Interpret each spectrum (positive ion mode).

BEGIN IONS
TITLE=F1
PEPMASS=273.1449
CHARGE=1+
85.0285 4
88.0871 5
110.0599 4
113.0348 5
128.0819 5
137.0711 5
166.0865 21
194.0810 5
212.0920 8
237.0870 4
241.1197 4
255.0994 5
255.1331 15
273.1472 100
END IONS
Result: Neutral losses: H2O to 255.1331, CH4O to 241.1197. Low-mass fragments fit 166.0865 C9H12NO2+, 137.0711 C7H9N2O+, 128.0819 C5H10N3O+, 113.0348 C4H5N2O2+, 110.0599 C6H8NO+, 88.0871 C3H10N3+, 85.0285 C4H5O2+. Formula: undetermined. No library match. Elutes at 55 s.

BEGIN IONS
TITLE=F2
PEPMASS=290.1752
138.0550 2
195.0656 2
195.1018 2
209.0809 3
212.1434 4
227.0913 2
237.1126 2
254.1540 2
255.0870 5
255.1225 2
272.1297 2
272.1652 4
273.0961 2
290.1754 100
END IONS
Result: Probably not a sample metabolite as such: calcium adduct ion, CaC11H28N3O3+. Estimated probability 0.52. Elutes at 204 s.

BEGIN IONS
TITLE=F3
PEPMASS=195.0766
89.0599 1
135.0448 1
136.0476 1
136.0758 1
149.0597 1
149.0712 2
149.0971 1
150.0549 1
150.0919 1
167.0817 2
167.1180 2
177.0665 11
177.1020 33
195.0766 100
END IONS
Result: Ion C9H11N2O3+, likely [M+H]+ of C9H10N2O3; structure open. Elutes at 138 s.

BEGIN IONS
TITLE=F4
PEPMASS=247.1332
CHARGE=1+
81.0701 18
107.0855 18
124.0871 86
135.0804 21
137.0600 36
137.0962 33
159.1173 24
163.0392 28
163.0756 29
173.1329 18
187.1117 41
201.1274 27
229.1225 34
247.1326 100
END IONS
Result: The ion is C15H19O3+. Estimated probability 1.00. Elutes at 474 s.
Fragment ions: m/z 247.1326 precursor | m/z 229.1225 C15H17O2+ loss of H2O | m/z 201.1274 C14H17O+ loss of CH2O2 | m/z 187.1117 C13H15O+ loss of C2H4O2 | m/z 173.1329 C13H17+ loss of C2H2O3 | m/z 163.0756 C10H11O2+ loss of C5H8O | m/z 163.0392 C9H7O3+ loss of C6H12 | m/z 159.1173 C12H15+ loss of C3H4O3 | m/z 137.0962 C9H13O+ | m/z 137.0600 C8H9O2+ | m/z 135.0804 C9H11O+ | m/z 107.0855 C8H11+ | m/z 81.0701 C6H9+

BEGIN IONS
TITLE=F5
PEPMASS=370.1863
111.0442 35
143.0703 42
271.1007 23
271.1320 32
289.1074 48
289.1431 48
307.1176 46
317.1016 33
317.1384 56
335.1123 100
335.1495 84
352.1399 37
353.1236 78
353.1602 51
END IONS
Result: Ion C18H28NO7+, likely [M+NH4]+ of C18H24O7; structure open. Estimated probability 0.98. Elutes at 257 s.
Fragment ions: m/z 353.1602 C18H25O7+ loss of NH3 | m/z 335.1495 C18H23O6+ loss of H2O + NH3 | m/z 317.1384 C18H21O5+ loss of 2 H2O + NH3 | m/z 307.1176 C16H19O6+ loss of C2H9NO | m/z 289.1431 C17H21O4+ loss of CH7NO3 | m/z 289.1074 C16H17O5+ loss of C2H11NO2 | m/z 143.0703 C7H11O3+ | m/z 111.0442 C6H7O2+

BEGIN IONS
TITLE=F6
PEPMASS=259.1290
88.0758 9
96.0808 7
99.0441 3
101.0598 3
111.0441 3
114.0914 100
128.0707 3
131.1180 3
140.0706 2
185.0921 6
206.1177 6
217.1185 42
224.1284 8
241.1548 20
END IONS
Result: Ion formula probably C11H19N2O5+. Estimated probability 0.69. Elutes at 171 s.
Fragment ions: m/z 217.1185 C9H17N2O4+ loss of C2H2O | m/z 185.0921 C8H13N2O3+ loss of C3H6O2 | m/z 114.0914 C6H12NO+ | m/z 96.0808 C6H10N+ | m/z 88.0758 C4H10NO+

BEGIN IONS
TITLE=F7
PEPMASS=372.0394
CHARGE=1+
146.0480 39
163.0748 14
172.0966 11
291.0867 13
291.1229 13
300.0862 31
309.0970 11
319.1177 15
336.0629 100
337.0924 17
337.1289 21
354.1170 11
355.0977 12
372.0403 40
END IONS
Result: Neutral losses: HCl to 336.0629. Formula: undetermined. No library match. Elutes at 186 s.

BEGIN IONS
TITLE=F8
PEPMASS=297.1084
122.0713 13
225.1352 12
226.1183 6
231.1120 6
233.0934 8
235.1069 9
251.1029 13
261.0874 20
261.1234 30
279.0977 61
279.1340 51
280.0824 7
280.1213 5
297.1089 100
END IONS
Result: The ion is C13H17N2O6+. Elutes at 70 s.

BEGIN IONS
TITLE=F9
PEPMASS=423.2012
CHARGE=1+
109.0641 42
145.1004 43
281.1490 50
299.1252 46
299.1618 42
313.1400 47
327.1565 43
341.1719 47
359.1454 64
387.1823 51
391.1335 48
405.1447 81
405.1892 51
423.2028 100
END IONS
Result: Ion formula probably C22H31O8+. This ion alone may not settle the call. Elutes at 367 s.

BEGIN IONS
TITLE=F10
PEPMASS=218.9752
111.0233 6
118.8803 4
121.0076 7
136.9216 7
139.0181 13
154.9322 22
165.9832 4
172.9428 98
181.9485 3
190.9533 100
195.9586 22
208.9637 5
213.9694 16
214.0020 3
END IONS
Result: Reads as inorganic or metal-containing ion. Estimated probability 0.80. Elutes at 45 s.

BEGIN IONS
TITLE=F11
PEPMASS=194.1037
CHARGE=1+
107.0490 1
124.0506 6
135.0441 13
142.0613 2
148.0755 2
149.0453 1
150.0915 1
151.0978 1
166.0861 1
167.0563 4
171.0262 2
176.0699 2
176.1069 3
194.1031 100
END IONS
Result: Ion C8H12N5O+, likely [M+H]+ of C8H11N5O; structure open. Elutes at 67 s.

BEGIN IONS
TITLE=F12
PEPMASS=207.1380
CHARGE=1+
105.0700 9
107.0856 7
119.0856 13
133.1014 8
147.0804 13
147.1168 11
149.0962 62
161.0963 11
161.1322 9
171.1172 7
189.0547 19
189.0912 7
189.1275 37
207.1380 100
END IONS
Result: Ion C13H19O2+, likely [M+H]+ of C13H18O2; structure open. Estimated probability 0.78. Elutes at 350 s.
Fragment ions: m/z 207.1380 precursor | m/z 189.1275 C13H17O+ loss of H2O | m/z 171.1172 C13H15+ loss of 2 H2O | m/z 161.1322 C12H17+ loss of CH2O2 | m/z 161.0963 C11H13O+ loss of C2H6O | m/z 149.0962 C10H13O+ loss of C3H6O | m/z 147.1168 C11H15+ loss of C2H4O2 | m/z 147.0804 C10H11O+ loss of C3H8O | m/z 133.1014 C10H13+ loss of C3H6O2 | m/z 119.0856 C9H11+ loss of C4H8O2 | m/z 107.0856 C8H11+ | m/z 105.0700 C8H9+
Candidates for C13H18O2 [M+H]+, with the chance of each: 4-Oxo-b-ionone, CC(=O)C=CC1=C(C)C(=O)CCC1(C)C, p=0.07 | CC1=CCC2(O1)C(C)=CC(=O)CC2(C)C, p=0.06 | 3,5,5-trimethyl-4-[(E)-3-oxobut-1-enyl]cyclohex-3-en-1-one, CC(=O)C=CC1=C(C)CC(=O)CC1(C)C, p=0.05 | something else, p=0.82

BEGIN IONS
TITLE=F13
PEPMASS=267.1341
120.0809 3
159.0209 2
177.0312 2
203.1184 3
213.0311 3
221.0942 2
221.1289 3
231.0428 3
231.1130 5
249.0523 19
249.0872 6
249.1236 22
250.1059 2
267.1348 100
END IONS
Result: Ion C13H19N2O4+, likely [M+H]+ of C13H18N2O4; structure open. A better scan would help confirm this. Estimated probability 0.75. Elutes at 78 s.
Fragment ions: m/z 267.1348 precursor | m/z 249.1236 C13H17N2O3+ loss of H2O | m/z 231.1130 C13H15N2O2+ loss of 2 H2O | m/z 221.1289 C12H17N2O2+ loss of CH2O2 | m/z 203.1184 C12H15N2O+ loss of CH2O2 + H2O | m/z 120.0809 C8H10N+

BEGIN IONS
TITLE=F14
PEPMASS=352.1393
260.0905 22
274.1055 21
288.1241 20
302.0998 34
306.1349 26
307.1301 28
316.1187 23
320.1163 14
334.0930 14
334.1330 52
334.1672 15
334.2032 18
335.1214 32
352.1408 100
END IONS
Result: Ion C17H22NO7+, likely [M+H]+ of C17H21NO7; structure open. Elutes at 189 s.

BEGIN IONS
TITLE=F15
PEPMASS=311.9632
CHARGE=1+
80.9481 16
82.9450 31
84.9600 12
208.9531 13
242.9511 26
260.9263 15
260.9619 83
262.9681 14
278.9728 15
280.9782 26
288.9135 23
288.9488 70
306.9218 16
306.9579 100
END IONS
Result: Reads as inorganic or metal-containing ion. Estimated probability 0.80. Elutes at 36 s.

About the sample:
Source given for the study: environmental samples
Instrument: Q Exactive
Preparation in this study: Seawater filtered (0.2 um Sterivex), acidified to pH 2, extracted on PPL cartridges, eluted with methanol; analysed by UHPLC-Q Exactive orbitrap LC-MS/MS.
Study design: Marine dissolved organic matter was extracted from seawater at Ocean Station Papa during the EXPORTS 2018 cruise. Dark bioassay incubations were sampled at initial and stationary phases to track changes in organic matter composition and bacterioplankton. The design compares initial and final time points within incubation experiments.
Sample: extract: PPL solid-phase extraction, methanol eluate; material: seawater dissolved organic matter extract
Project: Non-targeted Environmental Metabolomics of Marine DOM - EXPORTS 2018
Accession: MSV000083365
